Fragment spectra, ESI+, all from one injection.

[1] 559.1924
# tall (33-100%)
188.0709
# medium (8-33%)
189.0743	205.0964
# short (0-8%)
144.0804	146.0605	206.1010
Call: Tentative formulas, best first: C27H31N2O11+ (score 0.12, explains 92%). tR 1.0 min.

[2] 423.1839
# tall (33-100%)
423.1822 [precursor]
# medium (8-33%)
261.1307 [C10H22NaO6+]
# short (0-8%)
163.0376
Call: C16H32NaO11+; most likely C16H32O11 as [M+Na]+. No structure assigned. A better scan would help confirm this. tR 1.0 min.
Candidates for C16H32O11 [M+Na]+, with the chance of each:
  OCCOCCOCCOCCOCCOC1OC(CO)C(O)C(O)C1O (in silico), p=11%
  something else, p=89%

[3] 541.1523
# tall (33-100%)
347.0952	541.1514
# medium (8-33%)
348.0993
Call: Tentative composition C22H30NaO14+. tR 2.6 min.
Candidates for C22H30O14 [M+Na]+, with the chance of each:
  6'-O-beta-D-Glucosylgentiopicroside, C=CC1C2=CCOC(=O)C2=COC1OC1OC(COC2OC(CO)C(O)C(O)C2O)C(O)C(O)C1O, p=6%
  4'-O-Glucopyranosylgentiopicroside, C=CC1C2=CCOC(=O)C2=COC1OC1OC(CO)C(OC2OC(CO)C(O)C(O)C2O)C(O)C1O, p=5%
  something else, p=89%

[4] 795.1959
# tall (33-100%)
633.1450	795.1948 [precursor]
# medium (8-33%)
347.0923	379.1012	471.0915	634.1504
# short (0-8%)
185.0417 [C6H10NaO5+]	348.0984	413.0786	635.1428
Call: [M+Na]+ of C33H40O21; a weak lead is Kaempferol 3,7,4'-O-triglucoside, O=c1c(OC2OC(CO)C(O)C(O)C2O)c(-c2ccc(OC3OC(CO)C(O)C(O)C3O)cc2)oc2cc(OC3OC(CO)C(O)C(O)C3O)cc(O)c12 or something close to it. Class: Flavonoids. tR 2.9 min.

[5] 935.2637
# tall (33-100%)
287.0549 [C15H11O6+]
# medium (8-33%)
288.0574	449.1111
# short (0-8%)
127.0386	145.0494 [C6H9O4+]	289.0612	450.1096
Call: [M+H]+ of C39H50O26; a weak lead is O=c1c(OC2OC(CO)C(O)C(O)C2OC2OC(CO)C(O)C(O)C2OC2OC(CO)C(O)C(O)C2O)c(-c2ccc(O)cc2)oc2cc(OC3OC(CO)C(O)C(O)C3O)cc(O)c12 or something close to it. Class: Flavonoids. tR 3.0 min.

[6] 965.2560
# tall (33-100%)
193.0491 [C10H9O4+]	287.0546 [C15H11O6+]	355.1018 [C16H19O9+]
# medium (8-33%)
194.0533	337.0912 [C16H17O8+]	356.1053	449.1075 [C21H21O11+]
# short (0-8%)
127.0384 [C6H7O3+]	211.0581	277.0695	288.0574	338.0966	450.1093
Call: [M+H]+ of C43H48O25; a weak lead is COc1cc(C=CC(=O)OC2C(OC3C(Oc4c(-c5ccc(O)cc5)oc5cc(OC6OC(CO)C(O)C(O)C6O)cc(O)c5c4=O)OC(CO)C(O)C3O)OC(CO)C(O)C2O)cc(O)c1O or something close to it. Class: Flavonoids. tR 3.1 min.
Candidates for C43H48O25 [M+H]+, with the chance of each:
  COc1cc(C=CC(=O)OC2C(OC3C(Oc4c(-c5ccc(O)cc5)oc5cc(OC6OC(CO)C(O)C(O)C6O)cc(O)c5c4=O)OC(CO)C(O)C3O)OC(CO)C(O)C2O)cc(O)c1O, p=15%
  something else, p=85%

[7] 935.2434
# tall (33-100%)
163.0386 [C9H7O3+]	287.0547 [C15H11O6+]	325.0917 [C15H17O8+]
# medium (8-33%)
164.0424	307.0802 [C15H15O7+]	326.0945	449.1078 [C21H21O11+]
# short (0-8%)
127.0397 [C6H7O3+]	181.0488	288.0573	308.0839	450.1104
Call: [M+H]+ of C42H46O24; a weak lead is O=C(C=Cc1ccc(O)c(O)c1)OC1C(OC2C(Oc3c(-c4ccc(O)cc4)oc4cc(OC5OC(CO)C(O)C(O)C5O)cc(O)c4c3=O)OC(CO)C(O)C2O)OC(CO)C(O)C1O or something close to it. Class: Flavonoids. tR 3.2 min.
Candidates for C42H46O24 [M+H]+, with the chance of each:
  O=C(C=Cc1ccc(O)c(O)c1)OC1C(OC2C(Oc3c(-c4ccc(O)cc4)oc4cc(OC5OC(CO)C(O)C(O)C5O)cc(O)c4c3=O)OC(CO)C(O)C2O)OC(CO)C(O)C1O, p=36%
  O=C(C=Cc1ccc(O)c(O)c1)OC1C(O)C(CO)OC(OC2C(Oc3c(-c4ccc(O)cc4)oc4cc(OC5OC(CO)C(O)C(O)C5O)cc(O)c4c3=O)OC(CO)C(O)C2O)C1O, p=6%
  O=C(C=Cc1ccc(O)c(O)c1)OCC1OC(OC2C(Oc3c(-c4ccc(O)cc4)oc4cc(OC5OC(CO)C(O)C(O)C5O)cc(O)c4c3=O)OC(CO)C(O)C2O)C(O)C(O)C1O, p=6%
  O=C(C=Cc1ccc(O)c(O)c1)OCC1OC(Oc2c(-c3ccc(O)cc3)oc3cc(OC4OC(CO)C(O)C(O)C4O)cc(O)c3c2=O)C(OC2OC(CO)C(O)C(O)C2O)C(O)C1O, p=6%
  something else, p=46%

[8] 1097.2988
# tall (33-100%)
163.0387 [C9H7O3+]	287.0545 [C15H11O6+]	325.0915 [C15H17O8+]
# medium (8-33%)
164.0429	288.0580	307.0806 [C15H15O7+]	326.0944
# short (0-8%)
127.0387 [C6H7O3+]	145.0483	181.0483	289.0622	308.0857	327.0965	449.1067 [C21H21O11+]
Call: [M+H]+ of C48H56O29; a weak lead is O=C(C=Cc1ccc(O)c(O)c1)OC1C(OC2C(Oc3c(-c4ccc(O)cc4)oc4cc(OC5OC(CO)C(OC6OC(CO)C(O)C(O)C6O)C(O)C5O)cc(O)c4c3=O)OC(CO)C(O)C2O)OC(CO)C(O)C1O or something close to it. Class: Flavonoids. tR 3.2 min.

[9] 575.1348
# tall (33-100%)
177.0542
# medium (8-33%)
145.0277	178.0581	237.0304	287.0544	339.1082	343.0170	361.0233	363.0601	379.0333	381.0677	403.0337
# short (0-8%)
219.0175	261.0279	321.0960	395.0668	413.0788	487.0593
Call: Tentative formulas, best first: C22H27N2O16+ (score 0.28, explains 97%). tR 3.3 min.

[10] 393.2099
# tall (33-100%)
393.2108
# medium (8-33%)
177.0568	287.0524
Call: Tentative composition C18H33O9+. A better scan would help confirm this. tR 3.3 min.

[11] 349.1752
# tall (33-100%)
164.0702 [C9H10NO2+]
# medium (8-33%)
122.0586	136.0756 [C8H10NO+]	182.0811 [C9H12NO3+]
# short (0-8%)
165.0717	183.0833
Call: Tentative composition C18H25N2O5+. tR 4.5 min.

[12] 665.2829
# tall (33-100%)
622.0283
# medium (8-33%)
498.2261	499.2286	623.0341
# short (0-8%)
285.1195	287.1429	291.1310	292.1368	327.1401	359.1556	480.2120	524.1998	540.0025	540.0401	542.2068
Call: Tentative composition C34H41N4O10+. This ion alone may not settle the call. Some main peaks are unassigned, so the spectrum may be mixed. tR 4.8 min.

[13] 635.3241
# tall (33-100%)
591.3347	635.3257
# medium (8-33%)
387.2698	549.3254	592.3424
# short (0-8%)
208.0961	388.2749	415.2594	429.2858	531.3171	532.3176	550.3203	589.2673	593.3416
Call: Mass differences fit CO2 to 591.3347, C3H2O3 to 549.3254. tR 5.0 min.

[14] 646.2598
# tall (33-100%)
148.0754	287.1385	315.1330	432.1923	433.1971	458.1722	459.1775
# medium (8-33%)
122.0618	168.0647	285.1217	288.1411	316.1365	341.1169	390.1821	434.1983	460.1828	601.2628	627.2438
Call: Tentative formulas, best first: C31H40N3O12+ (score 0.16, explains 97%). tR 5.2 min.

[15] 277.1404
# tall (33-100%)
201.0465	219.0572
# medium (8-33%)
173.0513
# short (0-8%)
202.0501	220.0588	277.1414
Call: The ion is C14H22NaO4+. This ion alone may not settle the call. Some main peaks are unassigned, so the spectrum may be mixed. tR 5.5 min.

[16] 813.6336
# tall (33-100%)
687.6270 [C45H83O4+]	688.6298
# medium (8-33%)
183.0416 [C5H12O5P+]	184.0744 [C9H12O4+•]	689.6393
# short (0-8%)
147.1169 [C11H15+]	148.9974	263.2353 [C18H31O+]	337.2690	425.4023	685.6108 [C45H81O4+]	686.6156
Call: C47H90O8P+; most likely C47H89O8P as [M+H]+. No structure assigned. Class: Glycerophospholipids. tR 10.2 min.
Candidates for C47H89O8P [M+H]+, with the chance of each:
  CCCCCC=CCC=CCCCCCCCC(=O)OC(COC(=O)CCCCCCCCCCCCCCCCCCCCCCC)COP(=O)(O)OCC, p=30%
  CCCCCCC=CCCCCCCCC(=O)OCC(COP(=O)(O)OCC)OC(=O)CCCCCCCCCCCCCC=CCCCCCCCCCC, p=5%
  CCCCCCCCC=CCCCCCCCCCCCC(=O)OC(COC(=O)CCCCCCCCCC=CCCCCCCCC)COP(=O)(O)OCC, p=5%
  CCCCCC=CCC=CCCCCCCCC(=O)OCC(COP(=O)(O)OCC)OC(=O)CCCCCCCCCCCCCCCCCCCCCCC (in silico), p=3%
  something else, p=57%

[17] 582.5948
# tall (33-100%)
282.2795 [C18H36NO+]	299.3054 [C18H39N2O+]
# medium (8-33%)
281.2955 [C18H37N2+]	283.2803	300.3113	537.5328 [C34H69N2O2+ (loss of C2H7N)]	538.5366
# short (0-8%)
284.2802	310.3146
Call: Likely N-[2-(hexadecanoylamino)ethyl]octadecanamide, CCCCCCCCCCCCCCCCCC(=O)NCCNC(=O)CCCCCCCCCCCCCCC or a close isomer (C36H72N2O2, [M+NH4]+). tR 12.0 min.
Candidates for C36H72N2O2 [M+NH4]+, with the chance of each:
  N-[2-(hexadecanoylamino)ethyl]octadecanamide, CCCCCCCCCCCCCCCCCC(=O)NCCNC(=O)CCCCCCCCCCCCCCC, p=71%
  something else, p=29%

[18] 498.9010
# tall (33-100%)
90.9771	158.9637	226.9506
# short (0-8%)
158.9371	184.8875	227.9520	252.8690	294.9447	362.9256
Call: Likely salt cluster ion: C7H3O10F6Na6+. tR 13.1 min.

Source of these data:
Source given for the study: food metagenome
Acquired on: maXis
Material: kale
Method: dilution 1x
Title: GFOP - subsets - Qemistree
Keywords: food, global foodomics
